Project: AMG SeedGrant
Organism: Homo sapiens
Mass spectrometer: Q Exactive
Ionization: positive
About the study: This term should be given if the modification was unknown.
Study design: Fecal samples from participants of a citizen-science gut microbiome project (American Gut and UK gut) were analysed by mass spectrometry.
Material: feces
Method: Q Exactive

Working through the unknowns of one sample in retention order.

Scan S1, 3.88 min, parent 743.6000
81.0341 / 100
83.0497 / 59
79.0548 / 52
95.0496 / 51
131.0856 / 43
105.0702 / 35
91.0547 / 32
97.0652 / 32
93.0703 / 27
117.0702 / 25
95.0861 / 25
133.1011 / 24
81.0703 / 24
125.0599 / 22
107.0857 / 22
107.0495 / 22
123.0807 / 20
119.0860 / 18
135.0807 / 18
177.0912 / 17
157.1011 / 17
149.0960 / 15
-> Low-mass fragments fit 157.1011 C12H13+, 149.0960 C10H13O+, 135.0807 C9H11O+, 131.0856 C10H11+, 125.0599 C7H9O2+, 123.0807 C8H11O+, 119.0860 C9H11+, 117.0702 C9H9+, 107.0857 C8H11+, 107.0495 C7H7O+, 105.0702 C8H9+, 97.0652 C6H9O+, 95.0861 C7H11+, 95.0496 C6H7O+, 93.0703 C7H9+, 91.0547 C7H7+, 83.0497 C5H7O+, 81.0703 C6H9+, 81.0341 C5H5O+, 79.0548 C6H7+. Often a marker: 91.0547 (benzyl or tropylium); isomers are possible.

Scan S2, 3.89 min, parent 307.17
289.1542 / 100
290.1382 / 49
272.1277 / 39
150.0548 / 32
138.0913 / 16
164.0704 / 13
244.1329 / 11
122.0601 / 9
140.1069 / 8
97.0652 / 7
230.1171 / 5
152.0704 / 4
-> Low-mass fragments fit 140.1069 C8H14NO+, 97.0652 C6H9O+.

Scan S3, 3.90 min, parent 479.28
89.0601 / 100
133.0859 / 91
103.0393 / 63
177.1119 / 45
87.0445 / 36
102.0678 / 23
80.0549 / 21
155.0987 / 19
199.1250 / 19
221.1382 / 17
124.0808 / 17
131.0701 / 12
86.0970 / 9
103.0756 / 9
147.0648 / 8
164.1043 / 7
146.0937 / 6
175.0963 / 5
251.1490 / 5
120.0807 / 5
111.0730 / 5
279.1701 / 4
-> Low-mass fragments fit 103.0756 C5H11O2+, 103.0393 C4H7O3+, 89.0601 C4H9O2+, 87.0445 C4H7O2+, 86.0970 C5H12N+. Often a marker: 89.0601 (polyethylene glycol unit); isomers are possible.
